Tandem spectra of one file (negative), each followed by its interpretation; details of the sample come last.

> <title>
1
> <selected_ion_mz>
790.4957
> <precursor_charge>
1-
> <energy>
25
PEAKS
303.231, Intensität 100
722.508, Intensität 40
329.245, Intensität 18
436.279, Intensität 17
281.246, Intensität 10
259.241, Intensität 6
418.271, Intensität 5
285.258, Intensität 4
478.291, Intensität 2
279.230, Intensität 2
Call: Likely the lipid PE O-36:5 (C41H74NO7P, [M-H+HCOONa]-). This ion alone may not settle the call. Eluted at 9.9 min.
Peak assignments: 259.241 = C19H31-; 281.246 = C18H33O2-; 303.231 = C20H31O2-; 329.245 = C22H33O2-; 722.508 = C41H73NO7P- (loss of CHNaO2)

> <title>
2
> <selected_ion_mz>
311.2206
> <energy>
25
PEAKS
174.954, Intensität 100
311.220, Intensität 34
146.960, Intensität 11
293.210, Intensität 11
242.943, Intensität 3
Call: Tentative composition C18H31O4-. Much of the strong signal is not assigned to this ion. The spectrum may be mixed. Eluted at 9.9 min.

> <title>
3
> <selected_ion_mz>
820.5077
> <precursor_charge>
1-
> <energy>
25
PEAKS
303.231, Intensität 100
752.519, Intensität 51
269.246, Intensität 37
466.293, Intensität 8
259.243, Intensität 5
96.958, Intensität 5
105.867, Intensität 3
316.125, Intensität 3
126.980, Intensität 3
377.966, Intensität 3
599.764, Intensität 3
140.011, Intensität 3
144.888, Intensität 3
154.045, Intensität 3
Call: Tentative composition C43H76NNaO10P-. Eluted at 9.9 min.
Peak assignments: 269.246 = C17H33O2-; 303.231 = C20H31O2-; 752.519 = C42H75NO8P- (loss of CHNaO2)

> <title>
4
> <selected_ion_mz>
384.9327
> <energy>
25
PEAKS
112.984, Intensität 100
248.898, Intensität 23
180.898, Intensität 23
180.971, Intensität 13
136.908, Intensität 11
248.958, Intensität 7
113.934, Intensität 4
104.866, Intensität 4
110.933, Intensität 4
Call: Likely inorganic or metal-containing ion. Eluted at 9.9 min.

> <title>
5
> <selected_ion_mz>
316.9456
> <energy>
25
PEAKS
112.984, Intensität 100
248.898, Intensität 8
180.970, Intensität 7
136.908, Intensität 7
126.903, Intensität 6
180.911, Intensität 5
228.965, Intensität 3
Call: Likely inorganic or metal-containing ion. The spectrum may be mixed. Eluted at 10.0 min.

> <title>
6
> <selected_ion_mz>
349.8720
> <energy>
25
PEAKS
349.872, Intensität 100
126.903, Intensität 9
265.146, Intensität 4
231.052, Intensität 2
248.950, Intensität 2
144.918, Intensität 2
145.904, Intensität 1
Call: Likely inorganic or metal-containing ion. Eluted at 10.0 min.

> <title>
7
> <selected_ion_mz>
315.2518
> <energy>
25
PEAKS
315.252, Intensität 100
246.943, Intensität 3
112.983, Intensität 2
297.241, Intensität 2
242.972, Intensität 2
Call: Tentative composition C18H35O4-. A better scan would help confirm this. Eluted at 10.0 min.

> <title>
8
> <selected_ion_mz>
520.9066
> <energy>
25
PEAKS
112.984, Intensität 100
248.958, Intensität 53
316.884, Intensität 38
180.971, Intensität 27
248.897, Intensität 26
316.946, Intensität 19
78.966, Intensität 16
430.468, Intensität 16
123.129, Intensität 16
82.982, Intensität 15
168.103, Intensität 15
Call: Likely inorganic or metal-containing ion. Eluted at 10.0 min.

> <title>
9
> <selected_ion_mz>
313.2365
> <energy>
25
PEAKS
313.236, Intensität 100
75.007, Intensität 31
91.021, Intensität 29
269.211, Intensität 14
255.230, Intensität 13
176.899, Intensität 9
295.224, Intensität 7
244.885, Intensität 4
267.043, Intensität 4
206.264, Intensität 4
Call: Tentative composition C18H33O4-. Eluted at 10.0 min.

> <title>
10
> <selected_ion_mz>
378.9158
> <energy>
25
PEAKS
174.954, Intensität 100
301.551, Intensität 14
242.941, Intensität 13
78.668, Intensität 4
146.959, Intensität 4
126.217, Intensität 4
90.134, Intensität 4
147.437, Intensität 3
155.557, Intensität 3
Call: Likely inorganic or metal-containing ion. Eluted at 10.0 min.

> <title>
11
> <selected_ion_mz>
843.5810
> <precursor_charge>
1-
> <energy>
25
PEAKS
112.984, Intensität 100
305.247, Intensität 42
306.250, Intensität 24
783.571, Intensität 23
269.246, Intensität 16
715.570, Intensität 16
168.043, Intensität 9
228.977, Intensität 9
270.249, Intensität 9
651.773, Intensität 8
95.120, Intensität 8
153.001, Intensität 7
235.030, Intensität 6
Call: Tentative composition C43H85N2NaO10P-. This ion alone may not settle the call. Eluted at 10.1 min.
Peak assignments: 112.984 = C2H2NaO4-; 168.043 = C11H6NO-; 269.246 = C17H33O2-; 305.247 = C20H33O2-

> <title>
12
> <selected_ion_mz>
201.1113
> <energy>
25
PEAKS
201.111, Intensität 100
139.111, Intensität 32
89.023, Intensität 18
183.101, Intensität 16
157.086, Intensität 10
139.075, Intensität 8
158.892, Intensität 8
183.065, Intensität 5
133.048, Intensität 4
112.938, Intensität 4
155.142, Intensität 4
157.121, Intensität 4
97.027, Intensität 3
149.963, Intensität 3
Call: Tentative composition C10H17O4-. The spectrum may be mixed. Eluted at 10.1 min.
Peak assignments: 139.075 = C8H11O2- (loss of C2H6O2); 139.111 = C9H15O- (loss of CH2O3); 157.086 = C8H13O3- (loss of C2H4O); 157.121 = C9H17O2- (loss of CO2); 183.101 = C10H15O3- (loss of H2O); 201.111 = C10H17O4- precursor

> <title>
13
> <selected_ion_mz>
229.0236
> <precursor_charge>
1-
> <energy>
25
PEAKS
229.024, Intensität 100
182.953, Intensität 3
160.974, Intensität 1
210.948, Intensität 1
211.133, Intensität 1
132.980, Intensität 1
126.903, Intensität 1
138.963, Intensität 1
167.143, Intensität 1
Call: Likely inorganic or metal-containing ion. Eluted at 10.1 min.

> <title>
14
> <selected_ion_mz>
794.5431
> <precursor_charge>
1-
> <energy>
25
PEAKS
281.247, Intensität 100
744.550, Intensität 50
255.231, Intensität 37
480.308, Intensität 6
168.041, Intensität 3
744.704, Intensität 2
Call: Tentative composition C42H82ClNO8P-. Eluted at 10.1 min.
Peak assignments: 255.231 = C16H31O2-; 281.247 = C18H33O2-

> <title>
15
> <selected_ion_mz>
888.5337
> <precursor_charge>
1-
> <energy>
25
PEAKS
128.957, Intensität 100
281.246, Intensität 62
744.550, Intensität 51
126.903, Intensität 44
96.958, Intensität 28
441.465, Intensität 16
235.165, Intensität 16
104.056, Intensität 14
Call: Tentative composition C47H78F3NO9P-. This ion alone may not settle the call. Eluted at 10.2 min.

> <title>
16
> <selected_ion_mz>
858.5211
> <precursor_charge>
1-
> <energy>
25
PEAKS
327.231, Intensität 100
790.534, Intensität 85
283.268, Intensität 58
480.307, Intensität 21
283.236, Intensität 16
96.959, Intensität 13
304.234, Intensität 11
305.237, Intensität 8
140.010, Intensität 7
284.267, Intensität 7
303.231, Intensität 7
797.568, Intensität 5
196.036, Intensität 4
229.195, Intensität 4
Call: Likely the lipid PE 40:6 (C45H78NO8P, [M-H+HCOONa]-). This ion alone may not settle the call. Eluted at 10.2 min.
Peak assignments: 229.195 = C17H25-; 303.231 = C20H31O2-; 327.231 = C22H31O2-; 790.534 = C45H77NO8P- (loss of CHNaO2)

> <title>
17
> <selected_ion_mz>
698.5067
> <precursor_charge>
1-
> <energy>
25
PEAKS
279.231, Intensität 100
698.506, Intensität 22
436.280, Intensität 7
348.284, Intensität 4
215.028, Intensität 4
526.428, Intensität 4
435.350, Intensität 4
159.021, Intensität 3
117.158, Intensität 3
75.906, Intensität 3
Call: Likely formula C39H74NO7P ([M-H]-, ion C39H73NO7P-). A better scan would help confirm this. Eluted at 10.2 min.
Peak assignments: 279.231 = C18H31O2-; 436.280 = C21H43NO6P-; 698.506 = C39H73NO7P- precursor

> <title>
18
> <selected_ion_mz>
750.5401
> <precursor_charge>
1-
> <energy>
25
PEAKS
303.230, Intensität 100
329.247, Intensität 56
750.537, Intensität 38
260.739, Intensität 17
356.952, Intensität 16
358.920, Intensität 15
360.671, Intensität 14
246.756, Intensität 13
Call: Likely formula C43H78NO7P ([M-H]-, ion C43H77NO7P-). Class: Glycerophospholipids. Eluted at 10.2 min.
Peak assignments: 303.230 = C20H31O2-; 329.247 = C22H33O2-; 750.537 = C43H77NO7P- precursor

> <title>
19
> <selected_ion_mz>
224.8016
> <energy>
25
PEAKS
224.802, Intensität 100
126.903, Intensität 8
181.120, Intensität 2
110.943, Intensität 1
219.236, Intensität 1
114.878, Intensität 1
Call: Likely inorganic or metal-containing ion. Eluted at 10.3 min.

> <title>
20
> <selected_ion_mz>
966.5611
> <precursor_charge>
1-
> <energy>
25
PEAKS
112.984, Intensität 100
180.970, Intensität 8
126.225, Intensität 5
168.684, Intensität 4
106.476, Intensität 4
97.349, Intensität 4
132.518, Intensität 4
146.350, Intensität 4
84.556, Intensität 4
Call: Tentative composition C49H86NNaO14P-. This ion alone may not settle the call. Eluted at 10.3 min.
Peak assignments: 112.984 = C2H2NaO4-

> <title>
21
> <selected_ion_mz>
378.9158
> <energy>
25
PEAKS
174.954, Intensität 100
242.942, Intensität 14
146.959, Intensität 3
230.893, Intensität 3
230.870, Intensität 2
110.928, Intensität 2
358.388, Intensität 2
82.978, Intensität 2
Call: Likely inorganic or metal-containing ion. Eluted at 10.3 min.

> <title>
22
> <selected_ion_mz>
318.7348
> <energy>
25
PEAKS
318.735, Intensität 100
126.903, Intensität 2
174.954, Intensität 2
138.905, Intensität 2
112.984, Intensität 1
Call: Likely inorganic or metal-containing ion. Eluted at 10.3 min.

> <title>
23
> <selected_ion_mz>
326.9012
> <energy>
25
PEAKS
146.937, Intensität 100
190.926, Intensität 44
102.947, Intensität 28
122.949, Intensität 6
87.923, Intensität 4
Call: Likely inorganic or metal-containing ion. Eluted at 10.3 min.

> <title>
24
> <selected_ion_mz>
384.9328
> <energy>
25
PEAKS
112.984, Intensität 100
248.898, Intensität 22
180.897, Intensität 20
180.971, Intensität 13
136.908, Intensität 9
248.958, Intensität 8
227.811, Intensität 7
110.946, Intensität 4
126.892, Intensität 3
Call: Likely inorganic or metal-containing ion. Eluted at 10.3 min.

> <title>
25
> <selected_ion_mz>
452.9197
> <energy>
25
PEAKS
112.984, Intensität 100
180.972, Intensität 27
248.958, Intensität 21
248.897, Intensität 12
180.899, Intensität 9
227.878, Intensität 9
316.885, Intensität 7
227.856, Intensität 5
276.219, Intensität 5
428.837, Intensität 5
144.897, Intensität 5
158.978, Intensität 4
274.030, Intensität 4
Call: Likely inorganic or metal-containing ion. Eluted at 10.3 min.

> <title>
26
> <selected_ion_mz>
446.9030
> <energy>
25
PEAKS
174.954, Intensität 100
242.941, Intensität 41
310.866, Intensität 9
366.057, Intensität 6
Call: Likely inorganic or metal-containing ion. Eluted at 10.3 min.

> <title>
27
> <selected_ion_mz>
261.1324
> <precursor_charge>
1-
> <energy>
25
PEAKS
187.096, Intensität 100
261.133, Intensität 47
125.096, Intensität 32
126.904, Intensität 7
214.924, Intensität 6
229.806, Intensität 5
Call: The ion is C12H21O6-. A better scan would help confirm this. Eluted at 10.3 min.
Peak assignments: 125.096 = C8H13O-; 187.096 = C9H15O4- (loss of C3H6O2); 261.133 = C12H21O6- precursor

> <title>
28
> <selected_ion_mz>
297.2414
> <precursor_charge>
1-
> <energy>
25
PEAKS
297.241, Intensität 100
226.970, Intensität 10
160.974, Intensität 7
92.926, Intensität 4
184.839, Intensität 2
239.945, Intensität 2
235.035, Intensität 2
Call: The ion is C18H33O3-. A better scan would help confirm this. Eluted at 10.3 min.

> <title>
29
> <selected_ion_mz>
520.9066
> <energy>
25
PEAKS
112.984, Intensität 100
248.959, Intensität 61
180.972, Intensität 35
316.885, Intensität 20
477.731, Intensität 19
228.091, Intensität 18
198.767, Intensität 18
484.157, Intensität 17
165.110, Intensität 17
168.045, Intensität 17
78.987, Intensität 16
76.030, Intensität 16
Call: Likely inorganic or metal-containing ion. Eluted at 10.3 min.

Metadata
Organism: Mus musculus
Mass spectrometer: Thermo Q Exactive Plus Orbitrap
Study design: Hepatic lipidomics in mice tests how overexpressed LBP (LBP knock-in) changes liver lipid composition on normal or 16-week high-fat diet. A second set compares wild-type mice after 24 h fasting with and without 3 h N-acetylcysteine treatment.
Sample: material: liver; time: 16 weeks; treatment: normal diet; genotype: wild type; method: negative mode, reversed phase C18
Dataset: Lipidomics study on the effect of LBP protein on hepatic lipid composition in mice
